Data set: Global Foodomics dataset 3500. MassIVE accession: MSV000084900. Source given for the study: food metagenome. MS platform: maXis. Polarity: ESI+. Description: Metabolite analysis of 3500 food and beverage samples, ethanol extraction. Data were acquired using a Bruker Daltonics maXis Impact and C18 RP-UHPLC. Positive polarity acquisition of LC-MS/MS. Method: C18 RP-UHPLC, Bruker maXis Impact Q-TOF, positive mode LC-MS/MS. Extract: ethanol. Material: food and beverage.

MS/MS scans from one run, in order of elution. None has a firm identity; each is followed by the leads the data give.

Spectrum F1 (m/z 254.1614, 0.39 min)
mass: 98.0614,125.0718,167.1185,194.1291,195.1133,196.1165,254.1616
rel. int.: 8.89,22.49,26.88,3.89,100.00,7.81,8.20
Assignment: [M+H]+ of C11H19N5O2; a weak lead is Verpacamide A, NC(N)=NCCCC1NC(=O)C2CCCN2C1=O or something close to it. Likely class: Carboxylic acids and derivatives. Estimated probability 0.68.
Chance of each structure for C11H19N5O2 [M+H]+: Verpacamide A, NC(N)=NCCCC1NC(=O)C2CCCN2C1=O, p=68%; not listed, p=32%
Assigned peaks: 98.0614 C5H8NO+ loss of C6H12N4O; 125.0718 C6H9N2O+ loss of C5H11N3O; 167.1185 C9H15N2O+ loss of C2H5N3O; 195.1133 C10H15N2O2+ loss of CH5N3; 254.1616 C11H20N5O2+ (precursor)

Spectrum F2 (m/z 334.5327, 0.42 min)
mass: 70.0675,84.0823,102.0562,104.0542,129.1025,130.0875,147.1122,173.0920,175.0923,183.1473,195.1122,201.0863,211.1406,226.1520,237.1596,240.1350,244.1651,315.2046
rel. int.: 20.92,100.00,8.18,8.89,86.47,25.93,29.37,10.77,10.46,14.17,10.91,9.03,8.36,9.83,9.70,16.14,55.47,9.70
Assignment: Fragments with one fitting formula: 130.0875 C6H12NO2+, 102.0562 C4H8NO2+.

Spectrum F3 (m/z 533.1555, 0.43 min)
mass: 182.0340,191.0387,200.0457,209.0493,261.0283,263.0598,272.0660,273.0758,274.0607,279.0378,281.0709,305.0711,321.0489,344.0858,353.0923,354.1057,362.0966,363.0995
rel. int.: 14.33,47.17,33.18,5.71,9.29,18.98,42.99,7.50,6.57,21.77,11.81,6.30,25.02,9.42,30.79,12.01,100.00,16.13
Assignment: Formula candidates: C20H29N4O11S+ (100% of fragment height). Neutral losses: C6H12O6 to 353.0923.

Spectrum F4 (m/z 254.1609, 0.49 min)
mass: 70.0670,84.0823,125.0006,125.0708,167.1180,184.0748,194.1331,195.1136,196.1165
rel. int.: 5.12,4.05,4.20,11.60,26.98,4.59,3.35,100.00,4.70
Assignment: [M+H]+ of C11H19N5O2; a weak lead is Verpacamide A, NC(N)=NCCCC1NC(=O)C2CCCN2C1=O or something close to it. Estimated probability 0.58.
Chance of each structure for C11H19N5O2 [M+H]+: Verpacamide A, NC(N)=NCCCC1NC(=O)C2CCCN2C1=O, p=58%; not listed, p=42%
Assigned peaks: 125.0708 C6H9N2O+ loss of C5H11N3O; 167.1180 C9H15N2O+ loss of C2H5N3O; 195.1136 C10H15N2O2+ loss of CH5N3

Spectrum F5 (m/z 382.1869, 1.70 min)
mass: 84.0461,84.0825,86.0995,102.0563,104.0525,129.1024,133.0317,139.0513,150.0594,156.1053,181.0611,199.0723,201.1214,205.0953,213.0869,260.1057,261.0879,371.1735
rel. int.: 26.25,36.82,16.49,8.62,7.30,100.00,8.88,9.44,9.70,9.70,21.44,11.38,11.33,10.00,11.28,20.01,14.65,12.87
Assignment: Fragments with one fitting formula: 102.0563 C4H8NO2+.

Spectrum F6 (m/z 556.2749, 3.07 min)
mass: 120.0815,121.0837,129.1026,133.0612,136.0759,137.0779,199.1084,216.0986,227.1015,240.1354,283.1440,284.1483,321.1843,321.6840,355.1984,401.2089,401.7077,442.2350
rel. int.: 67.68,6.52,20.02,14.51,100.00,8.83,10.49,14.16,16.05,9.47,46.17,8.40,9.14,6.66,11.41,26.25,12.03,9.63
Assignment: Ion C28H38N5O7+, likely [M+H]+ of C28H37N5O7; structure open. Estimated probability 0.80.
Assigned peaks: 120.0815 C8H10N+; 129.1026 C6H13N2O+; 133.0612 C4H9N2O3+; 136.0759 C8H10NO+; 199.1084 C9H15N2O3+; 216.0986 C8H14N3O4+; 240.1354 C11H18N3O3+; 355.1984 C16H27N4O5+; 401.2089 C22H29N2O5+ loss of C6H9N3O2; 442.2350 C24H32N3O5+ loss of C4H6N2O2

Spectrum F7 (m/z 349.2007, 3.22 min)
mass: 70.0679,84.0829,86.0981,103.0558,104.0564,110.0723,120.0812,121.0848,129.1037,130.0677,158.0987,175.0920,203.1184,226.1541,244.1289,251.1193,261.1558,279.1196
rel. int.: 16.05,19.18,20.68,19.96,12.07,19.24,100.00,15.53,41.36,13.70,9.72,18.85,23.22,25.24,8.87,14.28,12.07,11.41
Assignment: Fragments with one fitting formula: 129.1037 C6H13N2O+, 120.0812 C8H10N+.

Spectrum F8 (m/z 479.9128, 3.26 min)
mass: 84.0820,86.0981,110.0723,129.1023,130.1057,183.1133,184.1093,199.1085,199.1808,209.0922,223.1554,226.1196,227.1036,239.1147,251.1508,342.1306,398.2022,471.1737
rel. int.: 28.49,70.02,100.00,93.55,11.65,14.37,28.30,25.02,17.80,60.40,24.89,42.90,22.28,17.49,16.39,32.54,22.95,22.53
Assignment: Fragments with one fitting formula: 84.0820 C5H10N+.

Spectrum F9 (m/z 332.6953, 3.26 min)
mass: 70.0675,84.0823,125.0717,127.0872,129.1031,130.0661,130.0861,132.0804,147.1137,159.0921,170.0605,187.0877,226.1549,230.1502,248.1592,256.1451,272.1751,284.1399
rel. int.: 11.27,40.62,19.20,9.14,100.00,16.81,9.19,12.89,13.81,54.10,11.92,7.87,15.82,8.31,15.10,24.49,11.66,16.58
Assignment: Fragments with one fitting formula: 132.0804 C9H10N+, 130.0661 C9H8N+, 129.1031 C6H13N2O+, 125.0717 C6H9N2O+.

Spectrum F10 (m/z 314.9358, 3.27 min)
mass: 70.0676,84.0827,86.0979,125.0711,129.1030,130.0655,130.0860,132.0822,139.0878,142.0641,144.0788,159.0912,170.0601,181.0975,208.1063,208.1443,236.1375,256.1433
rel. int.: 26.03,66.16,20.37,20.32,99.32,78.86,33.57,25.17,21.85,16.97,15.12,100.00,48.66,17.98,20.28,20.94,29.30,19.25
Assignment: No annotation.

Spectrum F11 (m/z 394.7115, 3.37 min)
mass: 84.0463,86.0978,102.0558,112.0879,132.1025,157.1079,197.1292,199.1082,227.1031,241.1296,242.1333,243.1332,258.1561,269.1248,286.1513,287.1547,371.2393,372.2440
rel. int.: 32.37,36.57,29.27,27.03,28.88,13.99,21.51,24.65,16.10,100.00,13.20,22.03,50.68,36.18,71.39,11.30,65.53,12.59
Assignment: Fragments with one fitting formula: 102.0558 C4H8NO2+.

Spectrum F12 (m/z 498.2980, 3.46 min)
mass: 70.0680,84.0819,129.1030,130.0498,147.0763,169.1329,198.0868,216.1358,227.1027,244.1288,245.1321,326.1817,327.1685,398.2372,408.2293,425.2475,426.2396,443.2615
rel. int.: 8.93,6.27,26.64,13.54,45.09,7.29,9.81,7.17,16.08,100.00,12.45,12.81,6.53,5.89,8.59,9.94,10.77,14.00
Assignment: Fragments with one fitting formula: 147.0763 C5H11N2O3+, 130.0498 C5H8NO3+, 129.1030 C6H13N2O+, 84.0819 C5H10N+.

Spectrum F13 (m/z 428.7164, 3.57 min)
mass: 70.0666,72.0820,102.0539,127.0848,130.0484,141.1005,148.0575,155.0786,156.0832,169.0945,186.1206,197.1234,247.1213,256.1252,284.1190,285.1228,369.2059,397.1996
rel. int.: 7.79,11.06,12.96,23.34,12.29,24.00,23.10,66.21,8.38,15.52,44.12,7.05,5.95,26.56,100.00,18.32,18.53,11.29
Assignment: Fragments with one fitting formula: 72.0820 C4H10N+.

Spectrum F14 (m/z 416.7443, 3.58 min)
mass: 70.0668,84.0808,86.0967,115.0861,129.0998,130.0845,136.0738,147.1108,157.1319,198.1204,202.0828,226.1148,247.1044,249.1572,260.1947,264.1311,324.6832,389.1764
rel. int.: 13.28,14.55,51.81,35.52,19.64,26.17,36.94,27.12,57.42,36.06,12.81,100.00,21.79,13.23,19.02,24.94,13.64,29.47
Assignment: Fragments with one fitting formula: 115.0861 C5H11N2O+, 86.0967 C5H12N+, 84.0808 C5H10N+.

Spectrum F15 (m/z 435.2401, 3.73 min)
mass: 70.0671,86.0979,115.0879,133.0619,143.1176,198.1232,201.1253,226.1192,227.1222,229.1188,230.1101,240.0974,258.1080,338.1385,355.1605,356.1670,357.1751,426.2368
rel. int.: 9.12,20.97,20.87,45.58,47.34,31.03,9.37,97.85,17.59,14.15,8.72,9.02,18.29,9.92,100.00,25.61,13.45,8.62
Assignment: Fragments with one fitting formula: 115.0879 C5H11N2O+.
